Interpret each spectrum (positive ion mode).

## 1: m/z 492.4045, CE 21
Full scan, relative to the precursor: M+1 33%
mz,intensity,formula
102.1277,100,
492.4051,9,precursor
85.1012,5,C6H13+
Interpretation: Best ion formula, uncertain: C30H54NO4+. This scan alone may not settle the call. Confidence 0.80. Retention time: 16.6 min.

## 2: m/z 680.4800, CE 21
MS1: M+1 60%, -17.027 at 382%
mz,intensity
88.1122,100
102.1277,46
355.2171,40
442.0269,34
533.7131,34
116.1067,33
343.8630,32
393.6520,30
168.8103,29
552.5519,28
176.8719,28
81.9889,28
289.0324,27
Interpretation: Composition C42H67NO4P+; not identified further. This ion alone may not settle the call. Some main peaks are unassigned, so the spectrum may be mixed. Retention time: 16.6 min.

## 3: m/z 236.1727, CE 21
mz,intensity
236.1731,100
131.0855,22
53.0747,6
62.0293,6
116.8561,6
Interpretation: Best ion formula, uncertain: C15H23O2+. What was isolated is the M+1 isotope of that ion. Confidence 0.84. Retention time: 16.7 min.

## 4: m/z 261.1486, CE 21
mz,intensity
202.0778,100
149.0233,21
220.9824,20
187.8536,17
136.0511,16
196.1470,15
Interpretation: Composition C16H21O3+; not identified further. This ion alone may not settle the call. Retention time: 16.7 min.

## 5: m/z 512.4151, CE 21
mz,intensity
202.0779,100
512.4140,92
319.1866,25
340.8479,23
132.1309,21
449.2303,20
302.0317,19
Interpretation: Best ion formula, uncertain: C26H58NO8+. This scan alone may not settle the call. Retention time: 16.7 min.

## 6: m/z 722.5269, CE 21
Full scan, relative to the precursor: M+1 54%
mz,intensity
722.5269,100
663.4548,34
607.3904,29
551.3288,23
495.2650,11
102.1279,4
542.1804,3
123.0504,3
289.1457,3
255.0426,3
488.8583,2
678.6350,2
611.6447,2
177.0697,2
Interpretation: Neutral losses: C3H9N to 663.4548. Formula: undetermined. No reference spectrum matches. Retention time: 16.7 min.

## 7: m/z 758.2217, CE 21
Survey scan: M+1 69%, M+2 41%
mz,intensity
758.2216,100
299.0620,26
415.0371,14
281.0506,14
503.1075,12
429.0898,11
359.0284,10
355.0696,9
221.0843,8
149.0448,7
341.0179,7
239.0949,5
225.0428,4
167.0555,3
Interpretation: Formula: undetermined. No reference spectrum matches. Retention time: 16.7 min.

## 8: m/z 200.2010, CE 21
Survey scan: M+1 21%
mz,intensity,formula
200.2008,100,precursor
140.1433,32,C9H18N+ (C3H8O lost)
168.1748,1,
Interpretation: Likely formula C12H25NO ([M+H]+, ion C12H26NO+). Confidence 0.88. Retention time: 16.7 min.

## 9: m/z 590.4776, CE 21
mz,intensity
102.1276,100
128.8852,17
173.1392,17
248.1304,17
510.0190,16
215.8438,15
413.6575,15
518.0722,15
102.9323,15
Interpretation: Best ion formula, uncertain: C36H64NO5+. This scan alone may not settle the call. The spectrum may be mixed. Retention time: 16.7 min.

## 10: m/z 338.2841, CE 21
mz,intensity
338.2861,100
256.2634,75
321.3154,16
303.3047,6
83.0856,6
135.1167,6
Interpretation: Formula: undetermined. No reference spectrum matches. The spectrum may be mixed. Retention time: 16.8 min.

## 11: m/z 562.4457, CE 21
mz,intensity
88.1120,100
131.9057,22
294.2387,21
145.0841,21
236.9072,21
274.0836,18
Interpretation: Formula candidates: C34H60NO5+ (score 0.13, explains 44%). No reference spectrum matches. The spectrum may be mixed. Retention time: 16.9 min.

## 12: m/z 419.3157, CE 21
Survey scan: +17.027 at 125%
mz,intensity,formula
71.0855,100,C5H11+
85.1013,94,C6H13+
209.1179,72,C12H17O3+
411.8830,71,
57.0700,70,C4H9+
419.3174,70,precursor
50.9011,68,
102.1280,67,
Interpretation: Likely formula C26H42O4 ([M+H]+, ion C26H43O4+). Confidence 0.88. Retention time: 16.9 min.
Ranked candidates for C26H42O4 [M+H]+: Maxacalcitol, C=C1C(=CC=C2CCCC3(C)C2CCC3C(C)OCCC(C)(C)O)CC(O)CC1O: 0.26; Diisononyl phthalate, CC(C)CCCCCCOC(=O)c1ccccc1C(=O)OCCCCCCC(C)C: 0.03; none of these: 0.71

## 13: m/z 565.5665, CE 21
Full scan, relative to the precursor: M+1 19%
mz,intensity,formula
565.5662,100,precursor
282.2789,24,C18H36NO+
310.3100,23,C20H40NO+
299.3057,23,C18H39N2O+
327.3372,21,C20H43N2O+
309.3262,14,C20H41N2+
281.2949,12,C18H37N2+
230.0716,3,
379.9119,2,
183.7770,2,
314.3891,2,
85.0106,2,
Interpretation: Likely N-[2-(hexadecanoylamino)ethyl]octadecanamide, CCCCCCCCCCCCCCCCCC(=O)NCCNC(=O)CCCCCCCCCCCCCCC or a close isomer (C36H72N2O2, [M+H]+). Confidence 0.72. Retention time: 17.0 min.
Ranked candidates for C36H72N2O2 [M+H]+: N-[2-(hexadecanoylamino)ethyl]octadecanamide, CCCCCCCCCCCCCCCCCC(=O)NCCNC(=O)CCCCCCCCCCCCCCC: 0.72; none of these: 0.28

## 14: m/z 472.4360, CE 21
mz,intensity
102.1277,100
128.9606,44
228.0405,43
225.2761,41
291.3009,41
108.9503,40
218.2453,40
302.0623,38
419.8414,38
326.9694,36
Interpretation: Best ion formula, uncertain: C28H58NO4+. This scan alone may not settle the call. Some main peaks are unassigned, so the spectrum may be mixed. Retention time: 17.1 min.

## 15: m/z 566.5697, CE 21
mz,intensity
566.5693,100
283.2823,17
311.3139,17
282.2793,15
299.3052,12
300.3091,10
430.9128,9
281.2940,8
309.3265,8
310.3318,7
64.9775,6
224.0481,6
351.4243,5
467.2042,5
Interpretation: Composition C36H73N2O2+; not identified further. What was isolated is the M+1 isotope of that ion. The spectrum may be mixed. Retention time: 17.1 min.

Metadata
Organism: Homo sapiens; human cytomegalovirus
Mass spectrometer: Thermo Orbitrap Exploris 240
Sample metadata: time: 72 hours post infection; treatment: HCMV infection with phosphonoacetic acid; material: cultured primary fibroblast cells; dose: 100 ug/mL; method: positive mode, reversed phase C18; strain: primary human foreskin fibroblasts (HFF)
Data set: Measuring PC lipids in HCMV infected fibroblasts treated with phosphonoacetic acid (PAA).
